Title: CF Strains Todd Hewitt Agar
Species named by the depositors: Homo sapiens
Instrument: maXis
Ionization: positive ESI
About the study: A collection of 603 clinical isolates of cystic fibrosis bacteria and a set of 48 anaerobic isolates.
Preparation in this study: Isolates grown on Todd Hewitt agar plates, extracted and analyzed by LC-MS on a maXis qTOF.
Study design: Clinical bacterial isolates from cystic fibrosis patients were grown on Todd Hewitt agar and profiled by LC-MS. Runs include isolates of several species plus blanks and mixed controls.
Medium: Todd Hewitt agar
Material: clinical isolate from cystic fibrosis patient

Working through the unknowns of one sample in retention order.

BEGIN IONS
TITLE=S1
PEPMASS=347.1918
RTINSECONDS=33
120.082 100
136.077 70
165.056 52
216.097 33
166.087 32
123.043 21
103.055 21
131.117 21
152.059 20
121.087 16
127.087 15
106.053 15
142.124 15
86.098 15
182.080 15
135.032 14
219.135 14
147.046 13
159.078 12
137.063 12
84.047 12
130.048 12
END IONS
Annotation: Tentative composition C14H27N4O6+. The call may need more than this one scan.

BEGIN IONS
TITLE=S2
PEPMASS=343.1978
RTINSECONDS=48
120.081 100 C8H10N+
166.085 34 C9H12NO2+ loss of C6H15N3O3
130.047 19
110.069 16
227.102 16 C10H15N2O4+ loss of C5H12N2O
244.124 15
121.062 14
131.051 13
133.060 11 C4H9N2O3+
213.031 10
84.049 9
84.082 9
118.088 9
92.103 8
82.053 8
169.095 8
173.110 8
175.045 8 C4H7N4O4+ loss of C11H20O
86.038 8
149.008 8
195.074 8
214.082 8 C8H12N3O4+ loss of C7H15NO
END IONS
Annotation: Ion C15H27N4O5+, likely [M+H]+ of C15H26N4O5; structure open. This scan alone may not settle the call.
Candidates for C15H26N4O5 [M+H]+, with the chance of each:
Val-Pro-Gln, CC(C)C(N)C(=O)N1CCCC1C(=O)NC(CCC(N)=O)C(=O)O: 0.43
not listed: 0.57

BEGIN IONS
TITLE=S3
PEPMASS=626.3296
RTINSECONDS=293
273.135 100
301.128 95
211.142 66 C11H19N2O2+
183.148 63 C10H19N2O+
398.184 61 C20H24N5O4+
116.070 39 C5H10NO2+
274.138 34
206.054 25
229.154 24 C11H21N2O3+
188.050 22
189.049 18 C6H9N2O5+
199.109 18 C9H15N2O3+
215.136 18
302.130 17
559.276 16
141.037 16
255.121 15
600.267 15
136.074 15
454.231 14
571.437 14
244.166 14
END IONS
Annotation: Ion C31H44N7O7+, likely [M+H]+ of C31H43N7O7; structure open. This scan alone may not settle the call.

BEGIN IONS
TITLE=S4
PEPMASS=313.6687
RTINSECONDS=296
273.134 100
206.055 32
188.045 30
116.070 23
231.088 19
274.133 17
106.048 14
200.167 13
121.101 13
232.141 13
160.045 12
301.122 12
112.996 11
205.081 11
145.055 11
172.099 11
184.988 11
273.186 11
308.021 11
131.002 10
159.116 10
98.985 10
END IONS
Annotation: Small ions: 106.048 C3H8NO3+.

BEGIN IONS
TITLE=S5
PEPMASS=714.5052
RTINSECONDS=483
577.519 100 C37H69O4+ loss of C2H4NO4P
239.237 19 C16H31O+
265.258 12
412.189 12
137.136 11
282.268 11
164.007 11
313.281 10
358.890 9
578.526 9
120.972 8
316.912 8
358.047 8
444.304 8 C20H47NO7P+
671.472 8
149.136 8
500.114 8
712.545 8
123.115 8 C9H15+
575.500 8 C37H67O4+ loss of C2H6NO4P
418.172 8
505.847 8
END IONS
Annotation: Tentative composition C39H73NO8P+. This scan alone may not settle the call.

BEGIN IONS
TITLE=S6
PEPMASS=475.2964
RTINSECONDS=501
307.109 100 C16H20O4P+ loss of C12H24
251.045 71 C12H12O4P+
363.171 56 C20H28O4P+ loss of C8H16
308.108 54
364.175 39
252.046 20
317.199 13
142.944 12
233.185 12
458.329 11
252.072 11
187.029 10
381.183 10
296.174 10
401.240 10
358.920 10
73.905 10
417.262 10
307.162 10
473.315 10
253.052 9
363.124 9
END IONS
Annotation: Tentative composition C28H44O4P+.
Candidates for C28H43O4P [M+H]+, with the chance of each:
CC(C)(C)CC(C)(C)c1ccc(OP(=O)(O)Oc2ccc(C(C)(C)CC(C)(C)C)cc2)cc1: 0.29
bis(2,4-ditert-butylphenyl) hydrogen phosphate, CC(C)(C)c1ccc(OP(=O)(O)Oc2ccc(C(C)(C)C)cc2C(C)(C)C)c(C(C)(C)C)c1: 0.08
bis(4-tert-butylphenyl) 2-ethylhexyl phosphate, CCCCC(CC)COP(=O)(Oc1ccc(C(C)(C)C)cc1)Oc1ccc(C(C)(C)C)cc1: 0.05
bis(2,3-ditert-butylphenyl) hydrogen phosphate, CC(C)(C)c1cccc(OP(=O)(O)Oc2cccc(C(C)(C)C)c2C(C)(C)C)c1C(C)(C)C: 0.03
not listed: 0.55

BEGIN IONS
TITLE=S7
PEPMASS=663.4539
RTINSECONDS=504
495.266 100 C30H40O4P+ loss of C12H24
551.328 54 C34H48O4P+ loss of C8H16
608.389 46
496.269 34
607.393 33 C38H56O4P+ loss of C4H8
439.202 28 C26H32O4P+
523.493 20
440.206 17
663.453 17 C42H64O4P+ (precursor)
552.327 16
554.335 13
497.266 12
383.101 12
493.212 11
551.397 11
289.240 10
481.769 10
179.133 10
425.369 10
549.037 10
524.941 10
193.047 10
END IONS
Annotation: Ion C42H64O4P+, likely [M+H]+ of C42H63O4P; structure open.
Candidates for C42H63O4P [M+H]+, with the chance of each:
Tris(2,4-di-tert-butylphenyl)phosphate, CC(C)(C)c1ccc(OP(=O)(Oc2ccc(C(C)(C)C)cc2C(C)(C)C)Oc2ccc(C(C)(C)C)cc2C(C)(C)C)c(C(C)(C)C)c1: 0.31
tris(2,6-ditert-butylphenyl) phosphate, CC(C)(C)c1cccc(C(C)(C)C)c1OP(=O)(Oc1c(C(C)(C)C)cccc1C(C)(C)C)Oc1c(C(C)(C)C)cccc1C(C)(C)C: 0.07
CC(C)(C)c1cc(OP(=O)(Oc2ccc(C(C)(C)C)cc2C(C)(C)C)Oc2ccc(C(C)(C)C)cc2C(C)(C)C)cc(C(C)(C)C)c1: 0.05
not listed: 0.57

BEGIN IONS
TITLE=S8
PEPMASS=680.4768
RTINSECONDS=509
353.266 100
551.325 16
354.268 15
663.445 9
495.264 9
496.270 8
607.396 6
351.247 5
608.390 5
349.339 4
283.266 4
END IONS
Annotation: Tentative composition C42H67NO4P+.

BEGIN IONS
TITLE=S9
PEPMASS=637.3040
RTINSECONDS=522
581.242 100 C29H43O8P2+ loss of C4H8
525.182 80 C25H35O8P2+ loss of C8H16
582.246 71
637.305 56 C33H51O8P2+ (precursor)
337.024 48
526.178 42
393.087 33 C15H23O8P2+
394.090 30
583.250 10
144.935 9
577.007 9
525.310 8 C32H46O4P+ loss of CH5O4P
296.150 8
157.119 8
189.159 8
469.120 7
371.230 7
377.997 7
163.031 7
229.156 7
471.319 7
291.214 7 C15H31O5+
END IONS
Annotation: Tentative composition C33H51O8P2+.
Candidates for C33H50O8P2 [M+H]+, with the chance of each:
CC(C)(C)c1ccc(OP2(=O)OCC3(CO2)COP(=O)(Oc2ccc(C(C)(C)C)cc2C(C)(C)C)OC3)c(C(C)(C)C)c1: 0.47
not listed: 0.53

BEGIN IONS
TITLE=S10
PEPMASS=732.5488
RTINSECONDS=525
184.072 100 C5H15NO4P+
195.004 19 C5H8O6P+
481.302 15
591.516 15
163.080 15
589.300 14
687.443 14
206.116 13 C12H16NO2+
237.221 13 C16H29O+
559.464 12
175.151 12
551.334 12
344.068 11
351.293 11
343.814 11
732.540 11
397.161 11
343.762 11
116.070 10 C5H10NO2+
251.086 10
195.997 10
590.515 10 C37H68NO4+ loss of C3H11O4P
END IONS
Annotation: Probably PE 35:1, C40H78NO8P, as [M+H]+. This scan alone may not settle the call.

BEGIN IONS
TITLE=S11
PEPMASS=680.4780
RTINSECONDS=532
551.328 100 C34H48O4P+ loss of C8H19N
495.266 90 C30H40O4P+ loss of C12H27N
663.447 69 C42H64O4P+ loss of NH3
607.393 68 C38H56O4P+ loss of C4H11N
608.394 45
552.329 37
664.453 29
439.203 26 C26H32O4P+
583.452 17
609.400 16
665.451 16
553.342 15 C34H50O4P+ loss of C8H17N
134.984 12 C3H4O4P+
117.092 12
418.233 12
185.072 12
384.144 11
201.245 11
184.075 10 C12H10NO+
193.171 10
251.266 10
304.879 10
END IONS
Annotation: [M+NH4]+ of C42H63O4P; probably Tris(2,4-di-tert-butylphenyl)phosphate, CC(C)(C)c1ccc(OP(=O)(Oc2ccc(C(C)(C)C)cc2C(C)(C)C)Oc2ccc(C(C)(C)C)cc2C(C)(C)C)c(C(C)(C)C)c1 or a near isomer. Likely class: Organic phosphoric acids and derivatives.
Candidates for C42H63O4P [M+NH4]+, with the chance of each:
Tris(2,4-di-tert-butylphenyl)phosphate, CC(C)(C)c1ccc(OP(=O)(Oc2ccc(C(C)(C)C)cc2C(C)(C)C)Oc2ccc(C(C)(C)C)cc2C(C)(C)C)c(C(C)(C)C)c1: 0.41
not listed: 0.59

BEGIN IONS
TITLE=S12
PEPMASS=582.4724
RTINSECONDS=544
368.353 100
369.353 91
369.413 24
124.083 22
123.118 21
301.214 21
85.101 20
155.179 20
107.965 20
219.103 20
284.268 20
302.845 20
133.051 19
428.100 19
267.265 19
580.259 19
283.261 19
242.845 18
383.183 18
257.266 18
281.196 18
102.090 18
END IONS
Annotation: Tentative composition C34H64NO6+.

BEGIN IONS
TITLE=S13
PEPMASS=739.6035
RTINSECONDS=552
381.297 100
382.301 33
164.008 12
120.968 8
599.503 7
383.301 5
600.505 5
577.507 5 C33H69O7+ loss of C9H15NaO
597.491 4
END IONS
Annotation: Ion formula C42H84NaO8+; adduct and structure open. This scan alone may not settle the call.

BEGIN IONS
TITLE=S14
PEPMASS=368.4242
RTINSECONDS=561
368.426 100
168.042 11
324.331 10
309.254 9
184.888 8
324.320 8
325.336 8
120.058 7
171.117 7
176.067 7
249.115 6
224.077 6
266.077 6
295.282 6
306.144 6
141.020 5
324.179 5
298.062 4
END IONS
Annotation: Tentative composition C25H54N+. This scan alone may not settle the call.

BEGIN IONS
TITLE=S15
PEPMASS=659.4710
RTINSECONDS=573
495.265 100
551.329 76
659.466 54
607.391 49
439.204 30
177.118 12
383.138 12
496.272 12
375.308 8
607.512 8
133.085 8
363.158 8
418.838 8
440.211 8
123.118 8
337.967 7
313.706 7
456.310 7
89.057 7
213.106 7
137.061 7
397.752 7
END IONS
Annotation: Tentative composition C34H68NaO10+. This ion alone may not settle the call. Some main peaks are unassigned, so the spectrum may be mixed.

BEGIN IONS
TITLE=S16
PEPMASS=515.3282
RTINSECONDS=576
403.202 100 C23H32O4P+ loss of C8H16
347.141 72 C19H24O4P+ loss of C12H24
404.203 61
291.076 44 C15H16O4P+
348.145 38
459.261 18 C27H40O4P+ loss of C4H8
197.033 13
238.174 13
513.415 12
316.926 11
292.080 11
224.774 11
109.094 11
253.134 11
184.896 10
212.063 10
279.203 10
124.088 10
311.131 10
99.046 9
147.114 9
387.217 9
END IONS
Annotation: Tentative composition C31H48O4P+.

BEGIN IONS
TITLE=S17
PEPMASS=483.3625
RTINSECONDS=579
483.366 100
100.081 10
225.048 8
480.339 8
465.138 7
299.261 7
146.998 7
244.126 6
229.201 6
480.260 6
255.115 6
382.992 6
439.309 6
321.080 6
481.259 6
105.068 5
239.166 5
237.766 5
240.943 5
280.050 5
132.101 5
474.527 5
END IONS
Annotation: Tentative composition C26H52NaO6+. This ion alone may not settle the call.

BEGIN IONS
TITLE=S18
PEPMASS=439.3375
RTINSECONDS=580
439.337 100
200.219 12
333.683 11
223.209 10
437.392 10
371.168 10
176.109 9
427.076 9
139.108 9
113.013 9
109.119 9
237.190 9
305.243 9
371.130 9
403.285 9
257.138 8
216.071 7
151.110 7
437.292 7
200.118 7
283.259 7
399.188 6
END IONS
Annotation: Tentative composition C24H48NaO5+. This ion alone may not settle the call.

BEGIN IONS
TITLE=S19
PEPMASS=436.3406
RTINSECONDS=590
149.024 100 C8H5O3+
151.029 17
150.033 14
209.158 10
141.067 10
155.025 10
252.878 10
360.654 10
91.949 9
311.295 9 C20H39O2+ loss of C6H7NO2
223.141 9
123.122 9
393.311 9
433.294 8
71.089 8
344.182 8
419.310 8
141.122 8
277.246 7
393.339 7
184.885 7
284.093 7
END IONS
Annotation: Tentative composition C26H46NO4+. Likely class: Benzene and substituted derivatives.

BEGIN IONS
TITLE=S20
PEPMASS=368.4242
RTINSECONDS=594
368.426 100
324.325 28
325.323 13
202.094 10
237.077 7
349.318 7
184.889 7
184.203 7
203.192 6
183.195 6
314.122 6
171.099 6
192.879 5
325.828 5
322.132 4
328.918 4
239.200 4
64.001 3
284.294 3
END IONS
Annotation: Tentative composition C25H54N+. This scan alone may not settle the call.

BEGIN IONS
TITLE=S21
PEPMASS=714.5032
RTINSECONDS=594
577.518 100 C37H69O4+ loss of C2H4NO4P
109.101 11 C8H13+
714.499 11 C39H73NO8P+ (precursor)
164.008 11
578.522 9
308.290 8
265.252 8 C18H33O+
93.072 8
573.485 8 C37H65O4+ loss of C2H8NO4P
552.508 7
151.171 7
712.967 7
117.092 7
294.985 7
121.101 6 C9H13+
265.303 6
381.288 6
574.515 6
575.928 6
666.454 6
95.086 6 C7H11+
163.156 6
END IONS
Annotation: Tentative composition C39H73NO8P+.

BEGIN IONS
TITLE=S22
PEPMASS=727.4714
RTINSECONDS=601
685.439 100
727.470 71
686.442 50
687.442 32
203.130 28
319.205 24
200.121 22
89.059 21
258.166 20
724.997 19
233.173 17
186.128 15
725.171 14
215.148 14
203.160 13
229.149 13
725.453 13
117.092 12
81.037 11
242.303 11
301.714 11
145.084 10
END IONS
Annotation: Small ions: 117.092 C6H13O2+, 89.059 C4H9O2+. Often a marker: 89.059 (polyethylene glycol unit); isomers are possible.
